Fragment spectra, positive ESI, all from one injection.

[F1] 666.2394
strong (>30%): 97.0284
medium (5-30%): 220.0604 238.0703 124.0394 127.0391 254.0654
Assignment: Best ion formula, uncertain: C31H40NO15+. Eluted at 4.1 min.
Peak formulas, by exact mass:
  m/z 97.0284 C5H5O2+
  m/z 127.0391 C6H7O3+
  m/z 220.0604 C11H10NO4+
  m/z 238.0703 C11H12NO5+
  m/z 254.0654 C11H12NO6+

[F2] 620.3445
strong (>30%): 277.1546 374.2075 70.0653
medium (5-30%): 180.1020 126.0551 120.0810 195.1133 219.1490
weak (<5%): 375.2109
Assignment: Ion C34H46N5O6+, likely [M+H]+ of C34H45N5O6; structure open. Eluted at 4.2 min.
Peak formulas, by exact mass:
  m/z 70.0653 C4H8N+
  m/z 120.0810 C8H10N+
  m/z 126.0551 C6H8NO2+
  m/z 180.1020 C10H14NO2+
  m/z 195.1133 C10H15N2O2+
  m/z 219.1490 C13H19N2O+
  m/z 277.1546 C15H21N2O3+
  m/z 374.2075 C20H28N3O4+

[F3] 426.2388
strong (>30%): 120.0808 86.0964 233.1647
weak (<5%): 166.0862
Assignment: Tentatively Leu-Phe-Phe, CC(C)CC(N)C(=O)NC(Cc1ccccc1)C(=O)NC(Cc1ccccc1)C(=O)O or a related isomer (C24H31N3O4, [M+H]+). Likely class: Polypeptides. Eluted at 3.9 min.
Peak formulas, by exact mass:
  m/z 86.0964 C5H12N+
  m/z 120.0808 C8H10N+
  m/z 166.0862 C9H12NO2+
  m/z 233.1647 C14H21N2O+
Ranked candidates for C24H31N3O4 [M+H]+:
  Phe-Leu-Phe, CC(C)CC(NC(=O)C(N)Cc1ccccc1)C(=O)NC(Cc1ccccc1)C(=O)O: 25%
  Leu-Phe-Phe, CC(C)CC(N)C(=O)NC(Cc1ccccc1)C(=O)NC(Cc1ccccc1)C(=O)O: 14%
  Phe-Phe-Leu, CC(C)CC(NC(=O)C(Cc1ccccc1)NC(=O)C(N)Cc1ccccc1)C(=O)O: 4%
  Phe-Ile-Phe, CCC(C)C(NC(=O)C(N)Cc1ccccc1)C(=O)NC(Cc1ccccc1)C(=O)O: 3%
  other: 54%

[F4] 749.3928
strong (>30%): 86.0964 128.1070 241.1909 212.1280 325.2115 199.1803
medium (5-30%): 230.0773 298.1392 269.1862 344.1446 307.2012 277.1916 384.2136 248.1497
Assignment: Low-mass fragments fit 128.1070 C7H14NO+, 86.0964 C5H12N+. Commonly read as 86.0964 (leucine or isoleucine immonium), though other structures fit. No confident formula. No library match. Eluted at 3.9 min.

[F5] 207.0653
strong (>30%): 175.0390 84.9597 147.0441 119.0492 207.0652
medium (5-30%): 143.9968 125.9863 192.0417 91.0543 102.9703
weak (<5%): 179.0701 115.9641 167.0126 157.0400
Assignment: [M+H-H2O]+ of C11H12O5; best candidate, uncertain: Sinapic acid, COc1cc(C=CC(=O)O)cc(OC)c1O. Likely class: Cinnamic acids and derivatives. Eluted at 3.9 min.
Peak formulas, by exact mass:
  m/z 91.0543 C7H7+
  m/z 119.0492 C8H7O+
  m/z 147.0441 C9H7O2+
  m/z 175.0390 C10H7O3+
  m/z 179.0701 C10H11O3+
  m/z 192.0417 C10H8O4+•
  m/z 207.0652 precursor
Ranked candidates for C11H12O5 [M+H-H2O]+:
  Sinapic acid, COc1cc(C=CC(=O)O)cc(OC)c1O: 54%
  other: 46%

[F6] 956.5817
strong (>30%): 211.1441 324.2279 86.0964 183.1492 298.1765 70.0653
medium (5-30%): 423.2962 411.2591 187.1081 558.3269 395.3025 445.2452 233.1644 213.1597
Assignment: Low-mass fragments fit 86.0964 C5H12N+, 70.0653 C4H8N+. Commonly read as 86.0964 (leucine or isoleucine immonium), 70.0653 (proline immonium), though other structures fit. No confident formula. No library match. Eluted at 4.1 min.

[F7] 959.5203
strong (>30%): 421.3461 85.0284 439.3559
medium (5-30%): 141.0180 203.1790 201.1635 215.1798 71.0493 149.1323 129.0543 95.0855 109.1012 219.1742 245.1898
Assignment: Tentatively soyasaponin A3, CC1OC(OC2C(OC3C(OC4CCC5(C)C(CCC6(C)C5CC=C5C7CC(C)(C)C(O)C(O)C7(C)CCC56C)C4(C)CO)OC(C(=O)O)C(O)C3O)OC(CO)C(O)C2O)C(O)C(O)C1O or a related isomer (C48H78O19, [M+H]+). Eluted at 4.7 min.
Peak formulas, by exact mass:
  m/z 71.0493 C4H7O+
  m/z 85.0284 C4H5O2+
  m/z 95.0855 C7H11+
  m/z 109.1012 C8H13+
  m/z 129.0543 C6H9O3+
  m/z 141.0180 C6H5O4+
  m/z 149.1323 C11H17+
  m/z 201.1635 C15H21+
  m/z 203.1790 C15H23+
  m/z 215.1798 C16H23+
  m/z 219.1742 C15H23O+
  m/z 245.1898 C17H25O+
  m/z 421.3461 C30H45O+
  m/z 439.3559 C30H47O2+
Ranked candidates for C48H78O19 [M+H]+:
  CC1OC(OC2C(OC3C(OC4CCC5(C)C(CCC6(C)C5CC=C5C7CC(C)(CO)CC(O)C7(C)CCC56C)C4(C)CO)OC(C(=O)O)C(O)C3O)OC(CO)C(O)C2O)C(O)C(O)C1O: 20%
  soyasaponin A3, CC1OC(OC2C(OC3C(OC4CCC5(C)C(CCC6(C)C5CC=C5C7CC(C)(C)C(O)C(O)C7(C)CCC56C)C4(C)CO)OC(C(=O)O)C(O)C3O)OC(CO)C(O)C2O)C(O)C(O)C1O: 10%
  other: 70%

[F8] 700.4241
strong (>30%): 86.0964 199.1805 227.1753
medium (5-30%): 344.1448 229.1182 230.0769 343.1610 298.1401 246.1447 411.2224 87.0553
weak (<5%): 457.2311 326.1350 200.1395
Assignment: Best ion formula, uncertain: C32H58N7O10+. Eluted at 3.7 min.
Peak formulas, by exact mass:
  m/z 86.0964 C5H12N+
  m/z 87.0553 C3H7N2O+
  m/z 199.1805 C11H23N2O+
  m/z 200.1395 C9H18N3O2+
  m/z 227.1753 C12H23N2O2+
  m/z 229.1182 C10H17N2O4+
  m/z 230.0769 C8H12N3O5+
  m/z 246.1447 C10H20N3O4+
  m/z 344.1448 C14H22N3O7+

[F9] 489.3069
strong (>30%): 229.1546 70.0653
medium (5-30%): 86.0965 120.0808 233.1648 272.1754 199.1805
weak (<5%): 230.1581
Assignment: Ion C26H41N4O5+, likely [M+H]+ of C26H40N4O5; structure open. Likely class: Polypeptides. Eluted at 3.8 min.
Peak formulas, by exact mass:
  m/z 70.0653 C4H8N+
  m/z 86.0965 C5H12N+
  m/z 120.0808 C8H10N+
  m/z 199.1805 C11H23N2O+
  m/z 229.1546 C11H21N2O3+
  m/z 233.1648 C14H21N2O+
  m/z 272.1754 C16H22N3O+

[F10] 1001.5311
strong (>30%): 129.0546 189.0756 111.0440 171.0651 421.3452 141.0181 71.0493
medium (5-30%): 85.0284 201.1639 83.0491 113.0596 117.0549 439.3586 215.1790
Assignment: Ion C50H81O20+, likely [M+H]+ of C50H80O20; structure open. Eluted at 4.6 min.
Peak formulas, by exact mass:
  m/z 71.0493 C4H7O+
  m/z 83.0491 C5H7O+
  m/z 85.0284 C4H5O2+
  m/z 111.0440 C6H7O2+
  m/z 113.0596 C6H9O2+
  m/z 117.0549 C5H9O3+
  m/z 129.0546 C6H9O3+
  m/z 141.0181 C6H5O4+
  m/z 171.0651 C8H11O4+
  m/z 189.0756 C8H13O5+
  m/z 201.1639 C15H21+
  m/z 215.1790 C16H23+
  m/z 421.3452 C30H45O+

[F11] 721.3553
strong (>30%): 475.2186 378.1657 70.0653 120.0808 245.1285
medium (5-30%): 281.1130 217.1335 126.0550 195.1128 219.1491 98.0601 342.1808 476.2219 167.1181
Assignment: Low-mass fragments fit 167.1181 C9H15N2O+, 126.0550 C6H8NO2+, 120.0808 C8H10N+, 98.0601 C5H8NO+, 70.0653 C4H8N+. Commonly read as 120.0808 (phenylalanine immonium), 70.0653 (proline immonium), though other structures fit. Tentative formulas, best first: C37H49N6O9+ 0.12. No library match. Eluted at 3.7 min.

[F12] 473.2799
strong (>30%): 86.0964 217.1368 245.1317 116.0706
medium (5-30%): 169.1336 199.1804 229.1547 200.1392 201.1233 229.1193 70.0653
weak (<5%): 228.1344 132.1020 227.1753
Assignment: Best ion formula, uncertain: C22H41N4O5S+. Eluted at 3.7 min.
Peak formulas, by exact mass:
  m/z 70.0653 C4H8N+
  m/z 86.0964 C5H12N+
  m/z 116.0706 C5H10NO2+
  m/z 132.1020 C6H14NO2+
  m/z 169.1336 C9H17N2O+
  m/z 199.1804 C11H23N2O+
  m/z 200.1392 C9H18N3O2+
  m/z 201.1233 C9H17N2O3+
  m/z 217.1368 C10H21N2OS+
  m/z 227.1753 C12H23N2O2+
  m/z 228.1344 C10H18N3O3+
  m/z 229.1547 C11H21N2O3+

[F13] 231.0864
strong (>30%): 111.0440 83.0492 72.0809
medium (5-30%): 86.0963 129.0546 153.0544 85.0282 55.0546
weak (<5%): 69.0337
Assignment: Neutral losses: C6H10O4 to 85.0282. Low-mass fragments fit 153.0544 C8H9O3+, 129.0546 C6H9O3+, 111.0440 C6H7O2+, 85.0282 C4H5O2+, 83.0492 C5H7O+, 72.0809 C4H10N+, 55.0546 C4H7+. No confident formula. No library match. Eluted at 4.5 min.

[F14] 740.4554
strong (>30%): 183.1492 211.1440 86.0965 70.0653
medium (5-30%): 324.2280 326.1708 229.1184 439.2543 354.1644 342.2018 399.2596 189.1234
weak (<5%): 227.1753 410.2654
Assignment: Ion C35H62N7O10+, likely [M+H]+ of C35H61N7O10; structure open. Eluted at 4.1 min.
Peak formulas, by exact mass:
  m/z 70.0653 C4H8N+
  m/z 86.0965 C5H12N+
  m/z 183.1492 C10H19N2O+
  m/z 189.1234 C8H17N2O3+
  m/z 211.1440 C11H19N2O2+
  m/z 227.1753 C12H23N2O2+
  m/z 229.1184 C10H17N2O4+
  m/z 324.2280 C17H30N3O3+
  m/z 326.1708 C15H24N3O5+
  m/z 342.2018 C16H28N3O5+
  m/z 410.2654 C21H36N3O5+
Ranked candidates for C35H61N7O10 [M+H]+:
  CCC(C)C(NC(=O)C1CCCN1C(=O)C(N)C(C)C)C(=O)NC(C(=O)N1CCCC1C(=O)NC(C(=O)NC(CC(C)C)C(=O)O)C(C)O)C(C)O: 32%
  CCC(C)C(NC(=O)C1CCCN1C(=O)C(NC(=O)C1CCCN1C(=O)C(NC(=O)C(N)CO)C(C)CC)C(C)O)C(=O)NC(CC(C)C)C(=O)O: 9%
  CCC(C)C1NC(=O)C(CC(C)C)NC(=O)CNC(=O)COC(=O)C(C)NC(=O)C(CC(C)C)NC(=O)C(C(C)C)OC(=O)C(CCCN)NC1=O (in silico): 3%
  other: 56%

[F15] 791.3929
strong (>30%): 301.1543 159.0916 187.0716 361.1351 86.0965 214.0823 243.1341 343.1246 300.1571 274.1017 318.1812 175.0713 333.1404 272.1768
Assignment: Low-mass fragments fit 159.0916 C10H11N2+, 86.0965 C5H12N+. Commonly read as 159.0916 (tryptophan immonium), 86.0965 (leucine or isoleucine immonium), though other structures fit. No confident formula. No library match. Eluted at 3.8 min.

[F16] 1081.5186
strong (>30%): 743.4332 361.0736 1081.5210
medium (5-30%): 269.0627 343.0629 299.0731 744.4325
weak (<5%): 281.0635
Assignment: Ion C52H82NaO22+, likely [M+Na]+ of C52H82O22; structure open. Eluted at 4.5 min.
Peak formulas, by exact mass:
  m/z 269.0627 C10H14NaO7+
  m/z 281.0635 C11H14NaO7+
  m/z 299.0731 C11H16NaO8+
  m/z 343.0629 C12H16NaO10+
  m/z 361.0736 C12H18NaO11+
  m/z 743.4332 C40H64NaO11+
  m/z 1081.5210 precursor

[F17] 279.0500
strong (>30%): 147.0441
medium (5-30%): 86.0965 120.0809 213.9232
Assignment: No confident formula. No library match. Eluted at 4.1 min.

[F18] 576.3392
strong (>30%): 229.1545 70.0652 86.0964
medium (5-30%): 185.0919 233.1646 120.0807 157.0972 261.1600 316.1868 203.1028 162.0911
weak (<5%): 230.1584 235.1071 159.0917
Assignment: Tentatively CCC(C)C(NC(=O)C(CO)NC(=O)C1CCCN1C(=O)C(CC(C)C)NC(=O)C(N)Cc1ccccc1)C(=O)O or a related isomer (C29H45N5O7, [M+H]+). Likely class: Polypeptides. Eluted at 3.7 min.
Peak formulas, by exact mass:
  m/z 70.0652 C4H8N+
  m/z 86.0964 C5H12N+
  m/z 120.0807 C8H10N+
  m/z 157.0972 C7H13N2O2+
  m/z 159.0917 C10H11N2+
  m/z 162.0911 C10H12NO+
  m/z 185.0919 C8H13N2O3+
  m/z 203.1028 C8H15N2O4+
  m/z 229.1545 C11H21N2O3+
  m/z 233.1646 C14H21N2O+
  m/z 235.1071 C12H15N2O3+
  m/z 261.1600 C15H21N2O2+
  m/z 316.1868 C14H26N3O5+

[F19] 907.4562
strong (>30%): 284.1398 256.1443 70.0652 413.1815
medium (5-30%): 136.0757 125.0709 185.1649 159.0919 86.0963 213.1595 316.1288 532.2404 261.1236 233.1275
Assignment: Ion C45H63N8O12+, likely [M+H]+ of C45H62N8O12; structure open. Eluted at 3.7 min.
Peak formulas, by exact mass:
  m/z 70.0652 C4H8N+
  m/z 86.0963 C5H12N+
  m/z 125.0709 C6H9N2O+
  m/z 136.0757 C8H10NO+
  m/z 159.0919 C10H11N2+
  m/z 185.1649 C10H21N2O+
  m/z 213.1595 C11H21N2O2+
  m/z 233.1275 C13H17N2O2+
  m/z 256.1443 C15H18N3O+
  m/z 261.1236 C14H17N2O3+
  m/z 284.1398 C16H18N3O2+
  m/z 316.1288 C16H18N3O4+

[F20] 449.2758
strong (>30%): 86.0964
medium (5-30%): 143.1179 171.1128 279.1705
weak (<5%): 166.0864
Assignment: Tentatively CC(C)CC(N)C(=O)NC(CC(C)C)C(=O)NCC(=O)NC(Cc1ccccc1)C(=O)O or a related isomer (C23H36N4O5, [M+H]+). Likely class: Polypeptides. Eluted at 3.8 min.
Peak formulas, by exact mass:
  m/z 86.0964 C5H12N+
  m/z 143.1179 C7H15N2O+
  m/z 166.0864 C9H12NO2+
  m/z 171.1128 C8H15N2O2+
  m/z 279.1705 C15H23N2O3+

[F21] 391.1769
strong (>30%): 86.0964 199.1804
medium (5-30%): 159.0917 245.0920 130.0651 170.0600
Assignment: Tentatively H-trp-trp-oh, NC(Cc1c[nH]c2ccccc12)C(=O)NC(Cc1c[nH]c2ccccc12)C(=O)O or a related isomer (C22H22N4O3, [M+H]+). Eluted at 3.7 min.
Peak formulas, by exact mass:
  m/z 86.0964 C5H12N+
  m/z 130.0651 C9H8N+
  m/z 159.0917 C10H11N2+
  m/z 170.0600 C11H8NO+
  m/z 245.0920 C13H13N2O3+
Ranked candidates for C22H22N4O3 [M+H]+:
  H-trp-trp-oh, NC(Cc1c[nH]c2ccccc12)C(=O)NC(Cc1c[nH]c2ccccc12)C(=O)O: 59%
  other: 41%

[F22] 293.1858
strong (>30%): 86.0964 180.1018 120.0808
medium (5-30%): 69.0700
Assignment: [M+H]+ of C16H24N2O3; probably COC(=O)C(Cc1ccccc1)NC(=O)C(N)CC(C)C or a near isomer. Likely class: Carboxylic acids and derivatives. Eluted at 3.8 min.
Peak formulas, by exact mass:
  m/z 69.0700 C5H9+
  m/z 86.0964 C5H12N+
  m/z 120.0808 C8H10N+
  m/z 180.1018 C10H14NO2+
Ranked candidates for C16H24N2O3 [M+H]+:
  COC(=O)C(Cc1ccccc1)NC(=O)C(N)CC(C)C: 70%
  other: 30%

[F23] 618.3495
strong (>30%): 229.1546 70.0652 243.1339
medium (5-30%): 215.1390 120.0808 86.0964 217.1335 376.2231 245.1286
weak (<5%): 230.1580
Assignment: Ion C31H48N5O8+, likely [M+H]+ of C31H47N5O8; structure open. Eluted at 4.0 min.
Peak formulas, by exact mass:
  m/z 70.0652 C4H8N+
  m/z 86.0964 C5H12N+
  m/z 120.0808 C8H10N+
  m/z 215.1390 C10H19N2O3+
  m/z 217.1335 C13H17N2O+
  m/z 229.1546 C11H21N2O3+
  m/z 243.1339 C11H19N2O4+
  m/z 245.1286 C14H17N2O2+
  m/z 376.2231 C20H30N3O4+
Ranked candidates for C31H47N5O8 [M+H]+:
  CC(C)CC(NC(=O)C1CCCN1C(=O)C(CCC(=O)O)NC(=O)C(CC(C)C)NC(=O)C(N)Cc1ccccc1)C(=O)O (in silico): 7%
  CCC(C)C(NC(=O)C(Cc1ccccc1)NC(=O)C(CC(C)C)NC(=O)C1CCCN1C(=O)C(N)CCC(=O)O)C(=O)O: 5%
  CCC(C)C(NC(=O)C(N)CCC(=O)O)C(=O)NC(Cc1ccccc1)C(=O)NC(CC(C)C)C(=O)N1CCCC1C(=O)O (in silico): 5%
  CC(C)CC(NC(=O)C1CCCN1C(=O)C(CC(C)C)NC(=O)C(Cc1ccccc1)NC(=O)C(N)CCC(=O)O)C(=O)O (in silico): 5%
  other: 78%

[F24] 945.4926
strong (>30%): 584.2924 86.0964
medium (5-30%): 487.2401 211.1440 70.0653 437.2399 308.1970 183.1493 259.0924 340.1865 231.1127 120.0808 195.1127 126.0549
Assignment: Low-mass fragments fit 126.0549 C6H8NO2+, 120.0808 C8H10N+, 86.0964 C5H12N+, 70.0653 C4H8N+. Commonly read as 86.0964 (leucine or isoleucine immonium), 70.0653 (proline immonium), though other structures fit. No confident formula. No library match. Eluted at 3.7 min.

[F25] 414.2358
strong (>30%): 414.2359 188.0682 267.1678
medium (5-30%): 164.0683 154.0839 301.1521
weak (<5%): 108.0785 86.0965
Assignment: Tentatively Phe-Leu-Leu, CC(C)CC(NC(=O)C(CC(C)C)NC(=O)C(N)Cc1ccccc1)C(=O)O or a related isomer (C21H33N3O4, [M+Na]+). Likely class: Polypeptides. Another ion of the same compound would help confirm this. Eluted at 3.8 min.
Peak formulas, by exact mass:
  m/z 86.0965 C5H12N+
  m/z 108.0785 C5H11NNa+
  m/z 154.0839 C6H13NNaO2+
  m/z 164.0683 C7H11NNaO2+
  m/z 188.0682 C9H11NNaO2+
  m/z 267.1678 C12H24N2NaO3+
  m/z 301.1521 C15H22N2NaO3+
  m/z 414.2359 precursor

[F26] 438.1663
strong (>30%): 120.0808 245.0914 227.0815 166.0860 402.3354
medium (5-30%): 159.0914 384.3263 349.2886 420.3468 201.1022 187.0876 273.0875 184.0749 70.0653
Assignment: Best ion formula, uncertain: C23H24N3O6+. Eluted at 4.4 min.
Peak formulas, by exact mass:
  m/z 70.0653 C4H8N+
  m/z 120.0808 C8H10N+
  m/z 159.0914 C10H11N2+
  m/z 166.0860 C9H12NO2+
  m/z 184.0749 C12H10NO+
  m/z 201.1022 C12H13N2O+
  m/z 227.0815 C13H11N2O2+
  m/z 245.0914 C13H13N2O3+
  m/z 273.0875 C14H13N2O4+

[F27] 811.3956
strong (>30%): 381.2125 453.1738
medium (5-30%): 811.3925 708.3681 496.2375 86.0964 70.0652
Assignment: Low-mass fragments fit 86.0964 C5H12N+, 70.0652 C4H8N+. No confident formula. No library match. Eluted at 3.8 min.

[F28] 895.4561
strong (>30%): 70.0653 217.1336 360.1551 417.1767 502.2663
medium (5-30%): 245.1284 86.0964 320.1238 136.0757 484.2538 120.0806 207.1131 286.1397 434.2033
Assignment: Best ion formula, uncertain: C44H63N8O12+. Eluted at 4.0 min.
Peak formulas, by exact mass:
  m/z 70.0653 C4H8N+
  m/z 86.0964 C5H12N+
  m/z 120.0806 C8H10N+
  m/z 136.0757 C8H10NO+
  m/z 207.1131 C11H15N2O2+
  m/z 217.1336 C13H17N2O+
  m/z 245.1284 C14H17N2O2+
  m/z 286.1397 C12H20N3O5+
  m/z 320.1238 C15H18N3O5+
  m/z 360.1551 C18H22N3O5+
  m/z 484.2538 C24H38NO9+

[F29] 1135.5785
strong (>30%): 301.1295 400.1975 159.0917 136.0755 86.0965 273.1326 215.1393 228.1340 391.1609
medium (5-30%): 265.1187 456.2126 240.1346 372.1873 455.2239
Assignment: Low-mass fragments fit 159.0917 C10H11N2+, 136.0755 C8H10NO+, 86.0965 C5H12N+. Commonly read as 159.0917 (tryptophan immonium), 136.0755 (tyrosine immonium), 86.0965 (leucine or isoleucine immonium), though other structures fit. No confident formula. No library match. Eluted at 3.9 min.

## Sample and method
Source given for the study: Mammalia
Instrument: Q Exactive
Study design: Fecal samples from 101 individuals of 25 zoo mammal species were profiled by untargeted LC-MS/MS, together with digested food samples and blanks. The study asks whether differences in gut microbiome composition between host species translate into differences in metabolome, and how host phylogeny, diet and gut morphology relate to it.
Extract: 50% methanol
Method: LC-MS/MS, Q Exactive, DDA
Material: in vitro digested food
Project: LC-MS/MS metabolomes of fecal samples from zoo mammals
Tags: Feces
MassIVE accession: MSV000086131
